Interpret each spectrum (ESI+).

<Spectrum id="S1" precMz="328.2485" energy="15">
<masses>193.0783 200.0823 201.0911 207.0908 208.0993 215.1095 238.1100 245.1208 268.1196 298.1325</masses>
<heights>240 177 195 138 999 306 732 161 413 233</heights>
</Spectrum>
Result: Tentative composition C18H34NO4+. A better scan would help confirm this. Much of the strong signal is not assigned to this ion. Eluted at 421 s.

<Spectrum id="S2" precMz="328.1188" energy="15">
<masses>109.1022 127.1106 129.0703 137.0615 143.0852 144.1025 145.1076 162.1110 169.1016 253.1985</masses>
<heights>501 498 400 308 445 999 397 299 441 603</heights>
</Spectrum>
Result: By mass alone: 169.1016 C13H13+, 129.0703 C10H9+, 109.1022 C8H13+. Eluted at 391 s.

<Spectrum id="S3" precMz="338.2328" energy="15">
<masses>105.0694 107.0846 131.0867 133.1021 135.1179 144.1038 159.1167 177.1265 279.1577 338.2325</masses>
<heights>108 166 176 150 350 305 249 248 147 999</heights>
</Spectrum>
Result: Losses from the precursor: C3H9N to 279.1577. Tentative composition C19H32NO4+. Eluted at 402 s.
Possible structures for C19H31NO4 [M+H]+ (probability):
  C=CCC1CC(C)CC(C)(O)C1C(=O)N1C(=O)OCC1C(C)(C)C, p=15%
  CCC(CO)NCC1C(=O)OC2CC3(C)CCCC4(CO4)C3CC21, p=6%
  other, p=79%

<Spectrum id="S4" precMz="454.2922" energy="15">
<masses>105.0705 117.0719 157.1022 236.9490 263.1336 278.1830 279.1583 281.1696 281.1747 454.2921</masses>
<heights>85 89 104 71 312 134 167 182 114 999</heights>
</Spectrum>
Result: The ion is C26H41NNaO4+. Another ion of the same compound would help confirm this. Eluted at 420 s.

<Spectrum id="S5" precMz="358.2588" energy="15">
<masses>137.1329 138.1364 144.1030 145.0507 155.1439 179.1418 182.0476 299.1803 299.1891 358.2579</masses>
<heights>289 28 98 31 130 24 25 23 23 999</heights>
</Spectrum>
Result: C19H36NO5+; most likely C19H35NO5 as [M+H]+. No structure assigned. Eluted at 406 s.

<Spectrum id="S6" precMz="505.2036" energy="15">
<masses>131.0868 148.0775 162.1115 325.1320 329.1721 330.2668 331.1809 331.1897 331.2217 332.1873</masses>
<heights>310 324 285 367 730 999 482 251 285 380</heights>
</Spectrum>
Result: Losses from the precursor: C6H8O6 to 329.1721. By mass alone: 131.0868 C10H11+. Eluted at 407 s.

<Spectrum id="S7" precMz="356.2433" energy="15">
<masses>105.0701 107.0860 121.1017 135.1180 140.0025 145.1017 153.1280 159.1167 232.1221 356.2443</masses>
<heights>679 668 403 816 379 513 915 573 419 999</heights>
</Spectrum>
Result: Tentative composition C19H34NO5+. Eluted at 403 s.

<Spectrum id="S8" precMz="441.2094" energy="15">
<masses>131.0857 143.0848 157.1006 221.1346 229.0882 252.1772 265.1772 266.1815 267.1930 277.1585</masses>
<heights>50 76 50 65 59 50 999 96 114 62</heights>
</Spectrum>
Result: Losses from the precursor: C6H8O6 to 265.1772. C20H34NaO9+; most likely C20H34O9 as [M+Na]+. No structure assigned. A better scan would help confirm this. Eluted at 415 s.

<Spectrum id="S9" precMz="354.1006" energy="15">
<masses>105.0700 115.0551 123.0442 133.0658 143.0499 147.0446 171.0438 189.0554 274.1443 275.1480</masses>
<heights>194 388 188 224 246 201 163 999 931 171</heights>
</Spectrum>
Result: Losses from the precursor: SO3 to 274.1443. C16H20NO6S+; most likely C16H19NO6S as [M+H]+. No structure assigned. Eluted at 398 s.

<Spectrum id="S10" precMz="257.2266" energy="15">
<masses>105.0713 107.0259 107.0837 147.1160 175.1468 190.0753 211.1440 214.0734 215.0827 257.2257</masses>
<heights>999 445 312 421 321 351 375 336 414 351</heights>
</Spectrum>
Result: The ion is C19H29+. A better scan would help confirm this. Much of the strong signal is not assigned to this ion. Eluted at 416 s.

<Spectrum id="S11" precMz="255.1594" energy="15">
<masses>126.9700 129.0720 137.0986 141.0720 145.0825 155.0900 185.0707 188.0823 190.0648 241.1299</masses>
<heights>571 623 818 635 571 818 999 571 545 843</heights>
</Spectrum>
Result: The ion is C14H23O4+. May be an in-source fragment. Much of the strong signal is not assigned to this ion. Eluted at 404 s.

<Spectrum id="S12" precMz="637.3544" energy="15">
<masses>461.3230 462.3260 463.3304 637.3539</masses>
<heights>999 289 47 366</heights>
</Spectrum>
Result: Losses from the precursor: C6H8O6 to 461.3230. Tentative composition C32H54NaO11+. A better scan would help confirm this. Eluted at 410 s.

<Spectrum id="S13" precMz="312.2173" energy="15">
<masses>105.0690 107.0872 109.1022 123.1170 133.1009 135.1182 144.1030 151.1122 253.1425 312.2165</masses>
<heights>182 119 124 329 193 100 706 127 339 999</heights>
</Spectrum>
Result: Losses from the precursor: C3H9N to 253.1425. C17H30NO4+; most likely C17H29NO4 as [M+H]+. No structure assigned. Class: Fatty Acyls. Eluted at 397 s.

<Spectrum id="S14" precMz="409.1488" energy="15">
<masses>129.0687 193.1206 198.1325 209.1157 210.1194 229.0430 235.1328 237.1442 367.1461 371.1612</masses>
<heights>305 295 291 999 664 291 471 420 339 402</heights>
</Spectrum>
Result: Tentative composition C20H25O9+. Another ion of the same compound would help confirm this. Much of the strong signal is not assigned to this ion. Eluted at 425 s.

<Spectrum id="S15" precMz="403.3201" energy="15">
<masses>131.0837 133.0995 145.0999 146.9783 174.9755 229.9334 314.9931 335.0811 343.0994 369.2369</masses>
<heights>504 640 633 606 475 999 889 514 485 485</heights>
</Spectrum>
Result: Tentative composition C26H43O3+. Another ion of the same compound would help confirm this. Much of the strong signal is not assigned to this ion. Eluted at 413 s.

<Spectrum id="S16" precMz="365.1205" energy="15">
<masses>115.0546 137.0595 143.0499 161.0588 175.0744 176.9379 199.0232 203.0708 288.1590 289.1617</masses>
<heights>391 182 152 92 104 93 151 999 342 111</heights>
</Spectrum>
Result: By mass alone: 115.0546 C9H7+. Eluted at 381 s.

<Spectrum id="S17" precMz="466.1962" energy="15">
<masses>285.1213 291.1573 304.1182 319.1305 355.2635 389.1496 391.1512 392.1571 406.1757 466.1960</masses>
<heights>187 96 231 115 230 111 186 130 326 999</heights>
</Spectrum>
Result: Losses from the precursor: C2H4O2 to 406.1757. Tentative composition C25H28N3O6+. Eluted at 406 s.
Possible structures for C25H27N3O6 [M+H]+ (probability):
  Uroerythrin, C=CC1=C(C)C(=O)N=C1C=c1[nH]c(=Cc2[nH]c(O)c(C)c2CCC(=O)O)c(CCC(=O)O)c1C, p=32%
  C=CC1=C(C)C(=Cc2[nH]c(C=C3NC(=O)C(C)=C3CCC(=O)O)c(CCC(=O)O)c2C)NC1=O, p=4%
  C=CC1=C(C)C(C=c2[nH]c(=Cc3[nH]c(O)c(C)c3CCC(=O)O)c(CCC(=O)O)c2C)=NC1=O, p=4%
  C=CC1=C(C)C(=O)NC1=Cc1[nH]c(C=C2NC(=O)C(C)=C2CCC(=O)O)c(CCC(=O)O)c1C, p=3%
  other, p=57%

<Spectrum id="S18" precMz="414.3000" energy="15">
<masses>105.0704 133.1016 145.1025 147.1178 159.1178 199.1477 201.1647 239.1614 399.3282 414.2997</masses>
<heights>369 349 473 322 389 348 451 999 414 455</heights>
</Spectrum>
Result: The ion is C26H40NO3+. Eluted at 418 s.

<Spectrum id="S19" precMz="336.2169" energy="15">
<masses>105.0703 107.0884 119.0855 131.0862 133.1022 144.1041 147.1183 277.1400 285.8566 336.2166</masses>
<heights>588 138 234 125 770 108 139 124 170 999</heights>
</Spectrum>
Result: Tentative composition C19H30NO4+. Eluted at 389 s.

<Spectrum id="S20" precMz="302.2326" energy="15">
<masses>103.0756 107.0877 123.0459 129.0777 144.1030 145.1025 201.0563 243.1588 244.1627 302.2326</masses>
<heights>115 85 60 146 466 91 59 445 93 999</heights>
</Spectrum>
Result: Losses from the precursor: C3H9N to 243.1588. A weak lead: CAR 9:0, C16H31NO4, [M+H]+. Eluted at 394 s.

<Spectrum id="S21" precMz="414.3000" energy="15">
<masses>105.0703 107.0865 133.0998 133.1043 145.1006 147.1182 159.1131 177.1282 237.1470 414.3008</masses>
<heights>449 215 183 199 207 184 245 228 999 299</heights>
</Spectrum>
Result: Tentative composition C26H40NO3+. Eluted at 389 s.

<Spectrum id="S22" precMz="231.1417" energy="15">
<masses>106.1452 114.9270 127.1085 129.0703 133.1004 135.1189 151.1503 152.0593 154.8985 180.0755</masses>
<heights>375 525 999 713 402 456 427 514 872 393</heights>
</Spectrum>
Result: Unknown. Eluted at 394 s.

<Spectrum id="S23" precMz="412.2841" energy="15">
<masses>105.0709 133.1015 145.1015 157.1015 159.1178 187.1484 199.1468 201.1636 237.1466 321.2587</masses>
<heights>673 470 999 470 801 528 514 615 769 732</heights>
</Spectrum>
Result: Tentative composition C26H38NO3+. Eluted at 387 s.

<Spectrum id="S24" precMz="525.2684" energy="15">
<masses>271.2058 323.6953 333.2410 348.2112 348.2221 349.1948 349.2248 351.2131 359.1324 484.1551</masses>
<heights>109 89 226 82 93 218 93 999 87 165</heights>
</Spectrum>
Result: Tentative composition C27H41O10+. Eluted at 379 s.

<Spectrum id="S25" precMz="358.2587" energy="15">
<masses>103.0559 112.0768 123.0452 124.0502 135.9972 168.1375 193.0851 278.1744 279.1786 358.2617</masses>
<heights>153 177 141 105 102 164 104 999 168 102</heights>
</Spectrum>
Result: By mass alone: 123.0452 C7H7O2+, 112.0768 C6H10NO+. Ranked ion formulas (unconfirmed): C19H36NO5+ (score 0.57, explains 64%). If right, neutral C19H35NO5, [M+H]+. Eluted at 383 s.

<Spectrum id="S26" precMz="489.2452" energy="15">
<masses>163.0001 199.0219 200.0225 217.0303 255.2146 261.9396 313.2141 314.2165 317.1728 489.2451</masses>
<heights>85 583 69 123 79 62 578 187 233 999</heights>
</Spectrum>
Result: Losses from the precursor: C6H8O6 to 313.2141. Tentative composition C25H38NaO8+. Eluted at 423 s.
Possible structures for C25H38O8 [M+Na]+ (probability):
  Androsterone glucuronide, CC12CCC3C(CCC4CC(OC5OC(C(=O)O)C(O)C(O)C5O)CCC43C)C1CCC2=O, p=25%
  other, p=75%

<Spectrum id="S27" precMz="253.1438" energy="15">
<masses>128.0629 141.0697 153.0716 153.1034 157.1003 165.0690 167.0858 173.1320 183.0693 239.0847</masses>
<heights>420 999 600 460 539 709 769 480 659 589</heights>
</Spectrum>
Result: Tentative composition C14H21O4+. Much of the strong signal is not assigned to this ion. Eluted at 399 s.

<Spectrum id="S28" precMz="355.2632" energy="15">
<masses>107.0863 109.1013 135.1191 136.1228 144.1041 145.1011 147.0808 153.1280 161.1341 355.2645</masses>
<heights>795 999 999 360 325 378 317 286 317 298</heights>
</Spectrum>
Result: Tentative composition C24H35O2+. Much of the strong signal is not assigned to this ion. Eluted at 392 s.

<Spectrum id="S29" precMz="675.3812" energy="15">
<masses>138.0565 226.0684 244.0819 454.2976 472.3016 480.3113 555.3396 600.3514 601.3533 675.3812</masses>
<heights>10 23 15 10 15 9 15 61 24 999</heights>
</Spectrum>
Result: Losses from the precursor: C2H5NO2 to 600.3514, C8H13NO5 to 472.3016. Tentative composition C34H56N2NaO10+. Eluted at 387 s.
Possible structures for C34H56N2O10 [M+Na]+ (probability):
  CC(=O)NC1C(OC2CC3CC(O)CCC3(C)C3CCC4(C)C(C(C)CCC(=O)NCC(=O)O)CCC4C23)OC(CO)C(O)C1O, p=30%
  CC(=O)NC1C(OC2CCC3(C)C(C2)CC(O)C2C3CCC3(C)C(C(C)CCC(=O)NCC(=O)O)CCC23)OC(CO)C(O)C1O, p=10%
  CC(=O)NC1C(OC2CCC3(C)C(CCC4C3CC(O)C3(C)C(C(C)CCC(=O)NCC(=O)O)CCC43)C2)OC(CO)C(O)C1O, p=4%
  other, p=56%

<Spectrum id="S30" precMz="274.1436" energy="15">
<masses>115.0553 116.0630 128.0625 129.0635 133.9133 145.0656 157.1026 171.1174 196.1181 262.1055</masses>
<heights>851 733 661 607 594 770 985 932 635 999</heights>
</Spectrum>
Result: Tentative composition C16H20NO3+. Much of the strong signal is not assigned to this ion. Eluted at 400 s.

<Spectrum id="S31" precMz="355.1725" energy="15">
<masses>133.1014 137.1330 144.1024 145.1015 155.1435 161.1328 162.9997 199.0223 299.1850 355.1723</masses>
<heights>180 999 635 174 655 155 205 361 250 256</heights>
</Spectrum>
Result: C16H28NaO7+; most likely C16H28O7 as [M+Na]+. No structure assigned. A better scan would help confirm this. Eluted at 409 s.
Possible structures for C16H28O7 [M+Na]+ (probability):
  CC1CCC(C(C)C)C(OC2OC(C(=O)O)C(O)C(O)C2O)C1, p=23%
  other, p=77%

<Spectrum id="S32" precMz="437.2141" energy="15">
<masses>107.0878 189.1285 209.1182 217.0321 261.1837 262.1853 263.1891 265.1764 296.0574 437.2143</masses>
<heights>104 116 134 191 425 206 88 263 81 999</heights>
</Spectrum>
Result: Losses from the precursor: C6H8O6 to 261.1837. Eluted at 424 s.

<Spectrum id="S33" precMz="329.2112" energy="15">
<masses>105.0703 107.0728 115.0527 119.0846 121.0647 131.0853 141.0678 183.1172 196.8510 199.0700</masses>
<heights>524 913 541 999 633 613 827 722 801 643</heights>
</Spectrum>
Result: Tentative composition C21H29O3+. Much of the strong signal is not assigned to this ion. Eluted at 384 s.

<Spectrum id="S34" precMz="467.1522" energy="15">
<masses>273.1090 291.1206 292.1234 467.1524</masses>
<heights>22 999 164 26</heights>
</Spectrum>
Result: Losses from the precursor: C6H8O6 to 291.1206. Tentative composition C20H28NaO11+. Eluted at 418 s.

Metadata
MS platform: Waters SYNAPT G2-S
